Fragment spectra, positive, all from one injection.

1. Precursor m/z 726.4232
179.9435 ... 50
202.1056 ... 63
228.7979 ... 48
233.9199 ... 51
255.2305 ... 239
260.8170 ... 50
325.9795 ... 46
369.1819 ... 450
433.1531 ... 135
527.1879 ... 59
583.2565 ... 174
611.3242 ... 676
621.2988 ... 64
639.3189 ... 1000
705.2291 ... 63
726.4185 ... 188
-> Tentative formulas, best first: C34H64NO15+, score 0.43. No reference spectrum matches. RT = 1290 s

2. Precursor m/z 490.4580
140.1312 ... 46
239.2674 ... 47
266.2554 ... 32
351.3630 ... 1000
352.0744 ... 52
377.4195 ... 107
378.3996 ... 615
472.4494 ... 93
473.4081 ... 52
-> Ion formula probably C28H56N7+. A better scan would help confirm this. RT = 1274 s

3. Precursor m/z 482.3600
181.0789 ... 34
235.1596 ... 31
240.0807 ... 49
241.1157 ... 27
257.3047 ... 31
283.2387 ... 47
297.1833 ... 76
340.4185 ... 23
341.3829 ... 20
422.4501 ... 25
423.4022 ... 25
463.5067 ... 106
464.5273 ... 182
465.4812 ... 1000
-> Ion formula C24H53NO6P+; adduct and structure open. A better scan would help confirm this. Much of the strong signal is not assigned to this ion. RT = 1323 s

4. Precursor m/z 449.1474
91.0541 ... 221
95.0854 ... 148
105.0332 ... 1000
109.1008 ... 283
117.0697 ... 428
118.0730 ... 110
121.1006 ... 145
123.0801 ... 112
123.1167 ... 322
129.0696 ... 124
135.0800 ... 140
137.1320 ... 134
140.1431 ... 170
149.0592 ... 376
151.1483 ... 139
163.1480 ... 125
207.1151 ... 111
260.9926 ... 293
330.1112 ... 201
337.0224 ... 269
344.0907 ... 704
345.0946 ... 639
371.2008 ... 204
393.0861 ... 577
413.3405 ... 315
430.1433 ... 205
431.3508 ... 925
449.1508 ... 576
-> Losses from the precursor: C4H8 to 393.0861. By mass alone: 163.1480 C12H19+, 151.1483 C11H19+, 140.1431 C9H18N+, 137.1320 C10H17+, 129.0696 C10H9+, 123.1167 C9H15+, 121.1006 C9H13+, 117.0697 C9H9+, 109.1008 C8H13+, 95.0854 C7H11+, 91.0541 C7H7+. Formula: undetermined. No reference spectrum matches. RT = 1328 s

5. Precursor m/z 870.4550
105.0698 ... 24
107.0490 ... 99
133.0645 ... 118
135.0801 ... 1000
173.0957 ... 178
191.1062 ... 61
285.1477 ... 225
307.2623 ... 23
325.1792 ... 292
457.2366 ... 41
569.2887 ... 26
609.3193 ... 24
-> Likely formula C54H60O9 ([M+NH4]+, ion C54H64NO9+). Class: Benzene and substituted derivatives. RT = 1322 s.
Peaks:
457.2366 C30H33O4+
325.1792 C21H25O3+
285.1477 C18H21O3+
191.1062 C12H15O2+
173.0957 C12H13O+
135.0801 C9H11O+
133.0645 C9H9O+
107.0490 C7H7O+
Ranked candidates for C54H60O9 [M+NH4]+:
CC1(C)c2ccc(cc2)OCC(O)COc2ccc(cc2)C(C)(C)c2ccc(cc2)OCC(O)COc2ccc(cc2)C(C)(C)c2ccc(cc2)OCC(O)COc2ccc1cc2 0.16
CC(C)(c1ccc(O)cc1)c1ccc(OCC(O)COc2ccc(C(C)(C)c3ccc(OCC(O)COc4ccc(C(C)(C)c5ccc(OCC6CO6)cc5)cc4)cc3)cc2)cc1 (in silico) 0.06
C=C(C)c1ccccc1OCC(O)COc1ccc(C(C)(C)c2ccc(OCC(O)COc3ccc(C(C)(C)c4ccc(OCC(O)COc5ccccc5)cc4)cc3)cc2)cc1 (in silico) 0.03
other 0.75

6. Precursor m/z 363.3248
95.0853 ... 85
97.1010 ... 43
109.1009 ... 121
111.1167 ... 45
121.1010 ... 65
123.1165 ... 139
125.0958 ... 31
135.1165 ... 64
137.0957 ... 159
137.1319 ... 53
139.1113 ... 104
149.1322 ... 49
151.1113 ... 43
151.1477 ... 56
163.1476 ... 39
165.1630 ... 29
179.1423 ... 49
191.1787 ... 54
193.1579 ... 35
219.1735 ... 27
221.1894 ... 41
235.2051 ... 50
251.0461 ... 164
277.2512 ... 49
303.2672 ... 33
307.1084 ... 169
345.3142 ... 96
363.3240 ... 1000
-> Ion formula probably C24H43O2+. RT = 1302 s.
Peaks:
363.3240 precursor
345.3142 C24H41O+ loss of H2O
303.2672 C21H35O+ loss of C3H8O
277.2512 C19H33O+ loss of C5H10O
235.2051 C16H27O+
221.1894 C15H25O+
219.1735 C15H23O+
193.1579 C13H21O+
191.1787 C14H23+
179.1423 C12H19O+
165.1630 C12H21+
163.1476 C12H19+
151.1477 C11H19+
151.1113 C10H15O+
149.1322 C11H17+
139.1113 C9H15O+
137.1319 C10H17+
137.0957 C9H13O+
135.1165 C10H15+
125.0958 C8H13O+
123.1165 C9H15+
121.1010 C9H13+
111.1167 C8H15+
109.1009 C8H13+
97.1010 C7H13+
95.0853 C7H11+

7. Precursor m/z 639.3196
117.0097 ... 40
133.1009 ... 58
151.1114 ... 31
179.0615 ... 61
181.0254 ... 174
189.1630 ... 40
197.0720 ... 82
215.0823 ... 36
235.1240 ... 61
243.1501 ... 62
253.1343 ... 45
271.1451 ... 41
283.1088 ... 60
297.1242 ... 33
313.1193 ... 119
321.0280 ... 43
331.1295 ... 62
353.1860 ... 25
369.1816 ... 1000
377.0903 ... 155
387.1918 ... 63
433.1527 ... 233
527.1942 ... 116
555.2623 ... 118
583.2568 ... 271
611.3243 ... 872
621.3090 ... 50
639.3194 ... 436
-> Losses from the precursor: CO to 611.3243, C4H8 to 583.2568. By mass alone: 133.1009 C10H13+. Formula: undetermined. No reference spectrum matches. RT = 1284 s

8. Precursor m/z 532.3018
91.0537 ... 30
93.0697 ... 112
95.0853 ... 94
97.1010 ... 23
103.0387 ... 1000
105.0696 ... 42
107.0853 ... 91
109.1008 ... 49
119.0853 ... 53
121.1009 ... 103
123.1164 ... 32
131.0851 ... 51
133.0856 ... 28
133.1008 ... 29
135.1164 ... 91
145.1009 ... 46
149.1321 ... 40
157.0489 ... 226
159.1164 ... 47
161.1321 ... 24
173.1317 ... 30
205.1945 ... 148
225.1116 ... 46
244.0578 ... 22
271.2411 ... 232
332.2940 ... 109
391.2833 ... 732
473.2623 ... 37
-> Likely formula C26H46NO8P ([M+H]+, ion C26H47NO8P+). Class: Glycerophospholipids. RT = 1276 s.
Peaks:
391.2833 C24H39O4+
332.2940 C22H38NO+
271.2411 C20H31+
225.1116 C12H17O4+
205.1945 C15H25+
159.1164 C12H15+
157.0489 C7H9O4+
145.1009 C11H13+
135.1164 C10H15+
131.0851 C10H11+
121.1009 C9H13+
119.0853 C9H11+
109.1008 C8H13+
107.0853 C8H11+
105.0696 C8H9+
103.0387 C4H7O3+
95.0853 C7H11+
93.0697 C7H9+

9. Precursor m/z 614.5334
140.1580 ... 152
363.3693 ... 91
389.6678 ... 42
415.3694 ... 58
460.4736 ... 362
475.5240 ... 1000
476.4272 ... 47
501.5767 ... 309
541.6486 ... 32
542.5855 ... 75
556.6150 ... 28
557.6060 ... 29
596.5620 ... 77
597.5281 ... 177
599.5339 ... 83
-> Ion formula probably C36H72NO6+. RT = 1321 s.
Peaks:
476.4272 C27H58NO5+
475.5240 C34H67+

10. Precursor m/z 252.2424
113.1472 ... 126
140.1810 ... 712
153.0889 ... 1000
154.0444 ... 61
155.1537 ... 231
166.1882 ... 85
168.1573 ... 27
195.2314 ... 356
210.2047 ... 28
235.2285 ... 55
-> Ion formula C15H30N3+; adduct and structure open. A better scan would help confirm this. Much of the strong signal is not assigned to this ion. RT = 1297 s

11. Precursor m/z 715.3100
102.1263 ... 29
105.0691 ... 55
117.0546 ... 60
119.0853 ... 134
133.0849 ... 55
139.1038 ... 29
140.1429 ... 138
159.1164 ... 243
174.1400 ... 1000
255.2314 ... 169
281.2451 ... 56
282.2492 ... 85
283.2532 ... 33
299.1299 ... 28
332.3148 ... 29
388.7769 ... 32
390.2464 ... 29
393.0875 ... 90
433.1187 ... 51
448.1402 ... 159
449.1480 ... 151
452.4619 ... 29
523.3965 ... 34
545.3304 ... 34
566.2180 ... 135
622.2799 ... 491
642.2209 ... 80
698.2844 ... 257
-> Losses from the precursor: NH3 to 698.2844. By mass alone: 159.1164 C12H15+, 140.1429 C9H18N+, 119.0853 C9H11+, 117.0546 C5H9O3+, 105.0691 C8H9+. Tentative formulas, best first: C29H51N2O18+, score 0.49; C42H43N4O7+, score 0.18. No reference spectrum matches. RT = 1279 s

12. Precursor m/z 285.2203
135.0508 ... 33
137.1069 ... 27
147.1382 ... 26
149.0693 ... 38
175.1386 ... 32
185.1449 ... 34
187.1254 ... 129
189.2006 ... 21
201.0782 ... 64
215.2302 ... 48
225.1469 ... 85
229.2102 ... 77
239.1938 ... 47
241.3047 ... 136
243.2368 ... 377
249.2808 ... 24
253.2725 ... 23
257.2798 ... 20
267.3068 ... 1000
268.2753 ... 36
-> Ion formula C20H29O+; adduct and structure open. A better scan would help confirm this. Much of the strong signal is not assigned to this ion. RT = 1318 s

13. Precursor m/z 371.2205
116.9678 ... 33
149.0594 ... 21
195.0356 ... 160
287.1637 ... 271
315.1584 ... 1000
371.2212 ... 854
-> Ion formula probably C23H31O4+. RT = 1291 s.
Peaks:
371.2212 precursor
315.1584 C19H23O4+ loss of C4H8
287.1637 C18H23O3+ loss of C5H8O

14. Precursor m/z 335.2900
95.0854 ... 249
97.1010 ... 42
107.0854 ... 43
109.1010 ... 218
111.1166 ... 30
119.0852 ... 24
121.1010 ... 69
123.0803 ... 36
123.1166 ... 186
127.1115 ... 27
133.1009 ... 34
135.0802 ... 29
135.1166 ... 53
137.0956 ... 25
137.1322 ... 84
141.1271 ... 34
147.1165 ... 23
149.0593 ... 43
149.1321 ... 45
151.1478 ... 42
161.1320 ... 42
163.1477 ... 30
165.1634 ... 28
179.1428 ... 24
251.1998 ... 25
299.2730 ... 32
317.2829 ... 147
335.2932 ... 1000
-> Ion formula probably C22H39O2+. RT = 1328 s.
Peaks:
335.2932 precursor
317.2829 C22H37O+ loss of H2O
299.2730 C22H35+ loss of 2 H2O
251.1998 C16H27O2+ loss of C6H12
179.1428 C12H19O+
165.1634 C12H21+
163.1477 C12H19+
161.1320 C12H17+
151.1478 C11H19+
149.1321 C11H17+
147.1165 C11H15+
141.1271 C9H17O+
137.1322 C10H17+
137.0956 C9H13O+
135.1166 C10H15+
135.0802 C9H11O+
133.1009 C10H13+
127.1115 C8H15O+
123.1166 C9H15+
123.0803 C8H11O+
121.1010 C9H13+
119.0852 C9H11+
111.1166 C8H15+
109.1010 C8H13+
107.0854 C8H11+
97.1010 C7H13+
95.0854 C7H11+

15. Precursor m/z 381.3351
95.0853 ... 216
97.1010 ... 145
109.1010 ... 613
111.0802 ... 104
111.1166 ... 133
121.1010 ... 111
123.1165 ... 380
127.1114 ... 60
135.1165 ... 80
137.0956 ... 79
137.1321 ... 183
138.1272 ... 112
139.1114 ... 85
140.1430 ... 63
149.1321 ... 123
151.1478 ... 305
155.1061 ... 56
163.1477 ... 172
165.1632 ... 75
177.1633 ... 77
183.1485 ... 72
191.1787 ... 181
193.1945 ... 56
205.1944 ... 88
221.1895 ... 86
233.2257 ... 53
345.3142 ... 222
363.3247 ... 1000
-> Likely formula C24H44O3 ([M+H]+, ion C24H45O3+). RT = 1274 s.
Peaks:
363.3247 C24H43O2+ loss of H2O
345.3142 C24H41O+ loss of 2 H2O
233.2257 C17H29+
221.1895 C15H25O+
205.1944 C15H25+
193.1945 C14H25+
191.1787 C14H23+
177.1633 C13H21+
165.1632 C12H21+
163.1477 C12H19+
155.1061 C9H15O2+
151.1478 C11H19+
149.1321 C11H17+
139.1114 C9H15O+
137.1321 C10H17+
137.0956 C9H13O+
135.1165 C10H15+
127.1114 C8H15O+
123.1165 C9H15+
121.1010 C9H13+
111.1166 C8H15+
111.0802 C7H11O+
109.1010 C8H13+
97.1010 C7H13+
95.0853 C7H11+

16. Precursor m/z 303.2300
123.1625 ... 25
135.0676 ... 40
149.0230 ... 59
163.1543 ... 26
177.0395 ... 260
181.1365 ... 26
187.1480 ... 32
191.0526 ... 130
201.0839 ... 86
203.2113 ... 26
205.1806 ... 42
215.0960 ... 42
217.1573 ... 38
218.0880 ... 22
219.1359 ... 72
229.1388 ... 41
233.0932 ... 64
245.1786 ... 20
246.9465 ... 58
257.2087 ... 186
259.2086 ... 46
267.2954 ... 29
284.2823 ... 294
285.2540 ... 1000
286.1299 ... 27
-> Ion formula probably C20H31O2+. A better scan would help confirm this. Much of the strong signal is not assigned to this ion. RT = 1326 s

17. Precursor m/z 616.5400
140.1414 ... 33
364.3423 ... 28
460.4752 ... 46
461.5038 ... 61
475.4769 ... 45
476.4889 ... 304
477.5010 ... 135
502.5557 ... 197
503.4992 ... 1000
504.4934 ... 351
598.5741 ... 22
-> Likely inorganic or metal-containing ion. A better scan would help confirm this. RT = 1317 s

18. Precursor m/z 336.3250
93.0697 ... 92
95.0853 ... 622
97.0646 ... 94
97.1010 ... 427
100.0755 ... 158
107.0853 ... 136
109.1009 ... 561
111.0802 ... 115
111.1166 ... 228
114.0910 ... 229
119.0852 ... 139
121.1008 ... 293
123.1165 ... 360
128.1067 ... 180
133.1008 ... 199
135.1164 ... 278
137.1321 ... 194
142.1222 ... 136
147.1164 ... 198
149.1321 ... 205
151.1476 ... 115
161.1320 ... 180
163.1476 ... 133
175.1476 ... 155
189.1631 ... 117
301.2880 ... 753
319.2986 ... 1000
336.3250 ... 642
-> Tentatively the lipid FA 22:2 amide (C22H41NO, [M+H]+). RT = 1293 s.
Peaks:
336.3250 precursor
319.2986 C22H39O+ loss of NH3
301.2880 C22H37+ loss of H2O + NH3
175.1476 C13H19+
163.1476 C12H19+
161.1320 C12H17+
151.1476 C11H19+
149.1321 C11H17+
147.1164 C11H15+
142.1222 C8H16NO+
137.1321 C10H17+
135.1164 C10H15+
133.1008 C10H13+
128.1067 C7H14NO+
123.1165 C9H15+
121.1008 C9H13+
119.0852 C9H11+
114.0910 C6H12NO+
111.1166 C8H15+
111.0802 C7H11O+
109.1009 C8H13+
107.0853 C8H11+
100.0755 C5H10NO+
97.1010 C7H13+
97.0646 C6H9O+
95.0853 C7H11+
93.0697 C7H9+

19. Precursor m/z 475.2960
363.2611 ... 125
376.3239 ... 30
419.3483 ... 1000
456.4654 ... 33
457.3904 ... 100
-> Ion formula probably C28H44O4P+. A better scan would help confirm this. Much of the strong signal is not assigned to this ion. RT = 1295 s

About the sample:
Organism or sample type: Homo sapiens
MS platform: LTQ Orbitrap Velos
Study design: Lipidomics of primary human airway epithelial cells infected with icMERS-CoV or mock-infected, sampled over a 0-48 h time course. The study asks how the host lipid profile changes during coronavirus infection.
Treatment: mock infection
Method: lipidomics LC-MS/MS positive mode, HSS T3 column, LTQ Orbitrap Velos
Material: primary human airway epithelial cells
Time: 48 h
Dataset: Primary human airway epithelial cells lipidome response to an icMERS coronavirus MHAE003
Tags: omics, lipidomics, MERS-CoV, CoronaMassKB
